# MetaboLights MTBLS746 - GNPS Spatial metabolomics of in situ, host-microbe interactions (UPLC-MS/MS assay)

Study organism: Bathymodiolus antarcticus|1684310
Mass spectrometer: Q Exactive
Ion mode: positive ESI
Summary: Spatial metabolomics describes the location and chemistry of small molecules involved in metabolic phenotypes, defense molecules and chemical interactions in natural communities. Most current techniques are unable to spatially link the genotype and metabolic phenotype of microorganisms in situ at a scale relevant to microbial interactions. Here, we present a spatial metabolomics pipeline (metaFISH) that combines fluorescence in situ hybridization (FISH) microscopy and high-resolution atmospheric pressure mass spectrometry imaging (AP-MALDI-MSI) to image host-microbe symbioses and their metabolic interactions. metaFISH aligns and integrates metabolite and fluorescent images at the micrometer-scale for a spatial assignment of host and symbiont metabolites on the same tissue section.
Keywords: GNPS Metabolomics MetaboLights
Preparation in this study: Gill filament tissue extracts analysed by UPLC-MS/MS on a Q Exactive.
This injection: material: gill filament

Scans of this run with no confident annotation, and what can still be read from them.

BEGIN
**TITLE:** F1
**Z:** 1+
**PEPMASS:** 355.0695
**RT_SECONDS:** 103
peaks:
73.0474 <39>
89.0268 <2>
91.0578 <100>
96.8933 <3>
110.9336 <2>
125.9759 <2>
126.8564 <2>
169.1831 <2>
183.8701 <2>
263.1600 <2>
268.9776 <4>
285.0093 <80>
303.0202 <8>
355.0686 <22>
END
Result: Reads as siloxane background ion.

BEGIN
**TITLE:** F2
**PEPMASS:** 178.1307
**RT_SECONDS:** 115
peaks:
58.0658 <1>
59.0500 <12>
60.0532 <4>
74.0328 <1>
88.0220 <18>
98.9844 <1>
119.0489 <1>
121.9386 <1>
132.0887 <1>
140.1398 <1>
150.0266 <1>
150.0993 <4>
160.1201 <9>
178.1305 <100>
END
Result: Ion formula probably C12H17O+. The selected precursor is its M+1 isotope peak.

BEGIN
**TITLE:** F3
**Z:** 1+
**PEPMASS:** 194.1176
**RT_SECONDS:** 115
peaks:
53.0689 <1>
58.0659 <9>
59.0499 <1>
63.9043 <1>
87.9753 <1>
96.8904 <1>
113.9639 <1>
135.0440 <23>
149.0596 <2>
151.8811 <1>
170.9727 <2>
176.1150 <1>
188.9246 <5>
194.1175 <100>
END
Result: Ion C11H16NO2+, likely [M+H]+ of C11H15NO2; structure open. This scan alone may not settle the call.
Peak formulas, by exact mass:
- 194.1175 precursor
- 149.0596 C9H9O2+ loss of C2H7N
- 135.0440 C8H7O2+ loss of C3H9N
- 59.0499 C3H7O+ loss of C8H9NO
- 58.0659 C3H8N+ loss of C8H8O2
Possible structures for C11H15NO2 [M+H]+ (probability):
- 1,3-Benzodioxolylbutanamine, CCC(N)Cc1ccc2c(c1)OCO2: 10%
- other: 90%

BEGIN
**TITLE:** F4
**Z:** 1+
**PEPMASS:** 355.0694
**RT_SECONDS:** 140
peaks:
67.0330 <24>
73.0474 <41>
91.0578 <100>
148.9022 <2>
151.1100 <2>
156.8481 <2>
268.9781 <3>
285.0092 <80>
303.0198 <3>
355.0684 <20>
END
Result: Reads as siloxane background ion.

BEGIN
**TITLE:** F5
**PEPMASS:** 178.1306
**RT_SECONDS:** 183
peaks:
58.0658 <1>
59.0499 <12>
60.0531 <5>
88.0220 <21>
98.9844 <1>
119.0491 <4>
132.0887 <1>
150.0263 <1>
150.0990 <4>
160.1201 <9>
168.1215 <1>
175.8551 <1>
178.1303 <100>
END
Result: Precursor loses H2O to 160.1201, C2H4 to 150.0990. No confident formula. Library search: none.

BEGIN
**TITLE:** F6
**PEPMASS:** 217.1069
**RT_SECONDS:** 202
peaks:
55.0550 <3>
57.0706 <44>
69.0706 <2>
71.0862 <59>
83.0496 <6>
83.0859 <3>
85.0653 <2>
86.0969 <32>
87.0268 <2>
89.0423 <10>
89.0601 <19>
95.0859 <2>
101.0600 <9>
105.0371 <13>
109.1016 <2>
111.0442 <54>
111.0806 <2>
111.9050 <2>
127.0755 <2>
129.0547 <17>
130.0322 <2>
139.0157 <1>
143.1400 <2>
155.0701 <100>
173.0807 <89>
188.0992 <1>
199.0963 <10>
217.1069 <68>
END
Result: Low-mass fragments fit 155.0701 C8H11O3+, 129.0547 C6H9O3+, 111.0442 C6H7O2+, 101.0600 C5H9O2+, 89.0601 C4H9O2+, 86.0969 C5H12N+, 83.0496 C5H7O+, 71.0862 C5H11+. Often a marker: 89.0601 (polyethylene glycol unit), 86.0969 (leucine or isoleucine immonium); isomers are possible. No confident formula. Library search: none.

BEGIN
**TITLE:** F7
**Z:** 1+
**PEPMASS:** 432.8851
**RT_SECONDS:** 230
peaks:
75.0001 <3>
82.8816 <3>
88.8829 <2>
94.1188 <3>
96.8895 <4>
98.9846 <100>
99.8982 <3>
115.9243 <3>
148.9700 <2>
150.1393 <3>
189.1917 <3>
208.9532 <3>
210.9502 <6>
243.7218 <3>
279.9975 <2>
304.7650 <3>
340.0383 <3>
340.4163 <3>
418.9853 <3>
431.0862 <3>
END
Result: Reads as inorganic or metal-containing ion.

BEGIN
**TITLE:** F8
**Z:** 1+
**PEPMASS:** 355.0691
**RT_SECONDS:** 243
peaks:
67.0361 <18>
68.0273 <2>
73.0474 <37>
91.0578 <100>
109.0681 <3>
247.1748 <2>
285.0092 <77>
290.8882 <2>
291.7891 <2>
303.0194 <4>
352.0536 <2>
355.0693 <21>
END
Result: Reads as siloxane background ion.

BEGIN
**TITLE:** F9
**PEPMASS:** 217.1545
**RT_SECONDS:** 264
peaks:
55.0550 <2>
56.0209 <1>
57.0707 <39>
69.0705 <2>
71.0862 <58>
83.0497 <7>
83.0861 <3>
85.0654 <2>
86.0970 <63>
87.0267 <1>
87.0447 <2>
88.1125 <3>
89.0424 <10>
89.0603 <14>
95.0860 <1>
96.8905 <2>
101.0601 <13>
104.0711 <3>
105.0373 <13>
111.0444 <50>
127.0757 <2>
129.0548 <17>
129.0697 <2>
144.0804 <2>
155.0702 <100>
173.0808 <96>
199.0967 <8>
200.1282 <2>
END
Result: Ion formula probably C10H21N2O3+. The call may need more than this one scan.
Peak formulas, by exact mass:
- 129.0548 C6H9O3+ loss of C4H12N2
- 111.0444 C6H7O2+ loss of C4H14N2O
- 101.0601 C5H9O2+ loss of C5H12N2O
- 89.0603 C4H9O2+ loss of C6H12N2O
- 86.0970 C5H12N+ loss of C5H9NO3
- 83.0497 C5H7O+ loss of C5H14N2O2
- 71.0862 C5H11+ loss of C5H10N2O3
- 57.0707 C4H9+ loss of C6H12N2O3

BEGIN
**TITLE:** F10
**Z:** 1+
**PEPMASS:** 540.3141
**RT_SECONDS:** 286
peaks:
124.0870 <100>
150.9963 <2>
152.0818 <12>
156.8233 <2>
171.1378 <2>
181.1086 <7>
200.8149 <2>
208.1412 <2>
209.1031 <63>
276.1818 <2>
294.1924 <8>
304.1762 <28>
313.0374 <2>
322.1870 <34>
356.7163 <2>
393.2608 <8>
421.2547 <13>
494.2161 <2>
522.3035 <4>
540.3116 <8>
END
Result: Ion C24H42N7O7+, likely [M+H]+ of C24H41N7O7; structure open.
Peak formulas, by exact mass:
- 540.3116 precursor
- 322.1870 C14H28NO7+
- 304.1762 C14H26NO6+
- 181.1086 C8H13N4O+
- 152.0818 C7H10N3O+
- 124.0870 C6H10N3+

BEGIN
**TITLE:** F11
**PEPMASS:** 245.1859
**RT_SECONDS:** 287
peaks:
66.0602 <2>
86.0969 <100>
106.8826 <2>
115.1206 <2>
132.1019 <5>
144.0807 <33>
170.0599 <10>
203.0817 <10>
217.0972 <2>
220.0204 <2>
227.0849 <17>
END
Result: Low-mass fragments fit 86.0969 C5H12N+. Often a marker: 86.0969 (leucine or isoleucine immonium); isomers are possible. Tentative formulas, best first: C12H25N2O3+, score 0.34. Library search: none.

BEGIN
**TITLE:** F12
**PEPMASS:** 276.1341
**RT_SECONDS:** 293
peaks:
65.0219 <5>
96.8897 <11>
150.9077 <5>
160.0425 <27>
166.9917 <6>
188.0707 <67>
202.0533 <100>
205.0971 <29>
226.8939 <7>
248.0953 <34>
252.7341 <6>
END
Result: Ion formula probably C14H18N3O3+. Some main peaks are unassigned, so the spectrum may be mixed.

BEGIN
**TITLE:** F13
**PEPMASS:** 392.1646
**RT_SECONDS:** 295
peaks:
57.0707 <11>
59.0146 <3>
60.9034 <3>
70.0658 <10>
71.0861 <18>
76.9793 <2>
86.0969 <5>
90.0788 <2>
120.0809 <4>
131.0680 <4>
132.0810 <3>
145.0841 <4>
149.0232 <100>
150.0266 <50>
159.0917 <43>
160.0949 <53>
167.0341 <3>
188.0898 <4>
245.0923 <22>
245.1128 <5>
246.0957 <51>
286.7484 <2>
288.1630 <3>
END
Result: Low-mass fragments fit 159.0917 C10H11N2+, 149.0232 C8H5O3+, 71.0861 C5H11+, 70.0658 C4H8N+. Often a marker: 159.0917 (tryptophan immonium), 149.0232 (phthalate); isomers are possible. No confident formula. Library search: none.

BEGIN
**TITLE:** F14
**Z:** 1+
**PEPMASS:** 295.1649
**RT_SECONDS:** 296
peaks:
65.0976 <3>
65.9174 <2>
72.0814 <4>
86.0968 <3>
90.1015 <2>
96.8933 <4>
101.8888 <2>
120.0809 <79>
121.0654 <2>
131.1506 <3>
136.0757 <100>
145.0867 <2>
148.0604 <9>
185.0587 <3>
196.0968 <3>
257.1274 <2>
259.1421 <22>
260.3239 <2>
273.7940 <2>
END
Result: Likely H-Tyr-Leu-OH, CC(C)CC(NC(=O)C(N)Cc1ccc(O)cc1)C(=O)O or a close isomer (C15H22N2O4, [M+H]+). Class: Carboxylic acids and derivatives.
Peak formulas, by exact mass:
- 148.0604 C5H10NO4+ loss of C10H13N
- 136.0757 C8H10NO+ loss of C7H13NO3
- 120.0809 C8H10N+ loss of C7H13NO4
- 72.0814 C4H10N+
Possible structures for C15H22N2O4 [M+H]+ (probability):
- H-Tyr-Ile-OH, CCC(C)C(NC(=O)C(N)Cc1ccc(O)cc1)C(=O)O: 14%
- H-Tyr-Leu-OH, CC(C)CC(NC(=O)C(N)Cc1ccc(O)cc1)C(=O)O: 13%
- other: 73%

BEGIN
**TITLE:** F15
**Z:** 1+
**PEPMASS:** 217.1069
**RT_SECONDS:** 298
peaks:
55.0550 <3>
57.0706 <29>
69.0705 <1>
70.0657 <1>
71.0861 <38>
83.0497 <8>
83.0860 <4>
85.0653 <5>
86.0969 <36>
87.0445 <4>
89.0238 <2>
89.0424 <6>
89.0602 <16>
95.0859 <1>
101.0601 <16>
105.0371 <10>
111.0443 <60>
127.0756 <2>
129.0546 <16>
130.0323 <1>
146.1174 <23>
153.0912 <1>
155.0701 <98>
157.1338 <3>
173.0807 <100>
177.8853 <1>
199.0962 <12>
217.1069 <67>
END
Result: Precursor loses H2O to 199.0962. Low-mass fragments fit 155.0701 C8H11O3+, 129.0546 C6H9O3+, 111.0443 C6H7O2+, 101.0601 C5H9O2+, 89.0602 C4H9O2+, 86.0969 C5H12N+, 83.0497 C5H7O+, 71.0861 C5H11+. Often a marker: 89.0602 (polyethylene glycol unit), 86.0969 (leucine or isoleucine immonium); isomers are possible. No confident formula. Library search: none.

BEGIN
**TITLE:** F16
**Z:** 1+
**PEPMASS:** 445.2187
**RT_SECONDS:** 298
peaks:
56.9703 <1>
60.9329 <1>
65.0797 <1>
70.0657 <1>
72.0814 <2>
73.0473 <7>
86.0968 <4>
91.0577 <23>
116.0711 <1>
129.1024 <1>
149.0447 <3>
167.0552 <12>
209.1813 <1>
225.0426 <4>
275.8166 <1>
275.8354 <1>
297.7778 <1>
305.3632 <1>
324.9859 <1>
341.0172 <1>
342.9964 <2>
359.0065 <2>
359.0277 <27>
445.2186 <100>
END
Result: Reads as siloxane background ion.

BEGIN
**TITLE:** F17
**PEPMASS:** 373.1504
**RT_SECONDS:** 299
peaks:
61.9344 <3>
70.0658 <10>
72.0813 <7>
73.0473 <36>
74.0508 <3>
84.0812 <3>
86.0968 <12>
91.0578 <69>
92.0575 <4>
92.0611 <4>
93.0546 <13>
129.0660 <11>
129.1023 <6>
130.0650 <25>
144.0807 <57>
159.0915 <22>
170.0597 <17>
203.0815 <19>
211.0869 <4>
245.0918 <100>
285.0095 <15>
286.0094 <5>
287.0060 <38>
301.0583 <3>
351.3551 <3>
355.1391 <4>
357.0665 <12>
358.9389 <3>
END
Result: Ion formula probably C18H21N4O5+.
Peak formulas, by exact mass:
- 245.0918 C13H13N2O3+ loss of C5H8N2O2
- 211.0869 C13H11N2O+ loss of C5H10N2O4
- 203.0815 C11H11N2O2+ loss of C7H10N2O3
- 170.0597 C11H8NO+
- 159.0915 C10H11N2+
- 144.0807 C10H10N+
- 130.0650 C9H8N+
- 129.1023 C6H13N2O+
- 129.0660 C5H9N2O2+
- 93.0546 C3H9O3+
- 86.0968 C5H12N+
- 72.0813 C4H10N+
- 70.0658 C4H8N+

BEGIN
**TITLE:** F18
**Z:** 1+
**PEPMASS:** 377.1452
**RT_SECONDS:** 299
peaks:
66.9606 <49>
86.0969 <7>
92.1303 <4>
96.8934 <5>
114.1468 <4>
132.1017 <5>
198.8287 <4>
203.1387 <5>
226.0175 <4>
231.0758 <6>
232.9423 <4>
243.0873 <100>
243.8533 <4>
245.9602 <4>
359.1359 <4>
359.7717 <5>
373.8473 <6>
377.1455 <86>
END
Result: Likely Riboflavin, Cc1cc2nc3c(=O)[nH]c(=O)nc-3n(CC(O)C(O)C(O)CO)c2cc1C or a close isomer (C17H20N4O6, [M+H]+).
Peak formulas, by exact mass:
- 377.1455 precursor
- 359.1359 C17H19N4O5+ loss of H2O
- 132.1017 C6H14NO2+
- 86.0969 C5H12N+
Possible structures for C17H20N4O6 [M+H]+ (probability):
- Riboflavin, Cc1cc2nc3c(=O)[nH]c(=O)nc-3n(CC(O)C(O)C(O)CO)c2cc1C: 42%
- Cc1ccc2c(nc3c(=O)[nH]c(=O)nc-3n2CC(O)C(O)C(O)CO)c1C: 10%
- other: 48%

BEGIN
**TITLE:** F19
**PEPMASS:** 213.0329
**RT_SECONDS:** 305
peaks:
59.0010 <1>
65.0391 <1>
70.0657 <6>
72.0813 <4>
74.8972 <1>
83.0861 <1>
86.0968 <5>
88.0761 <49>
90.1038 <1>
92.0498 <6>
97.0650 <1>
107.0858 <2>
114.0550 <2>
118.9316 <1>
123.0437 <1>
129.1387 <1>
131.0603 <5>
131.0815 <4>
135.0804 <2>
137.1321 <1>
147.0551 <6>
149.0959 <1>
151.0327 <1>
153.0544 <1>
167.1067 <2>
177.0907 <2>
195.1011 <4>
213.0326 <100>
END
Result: Ion formula probably C8H9N2O3S+. The call may need more than this one scan.
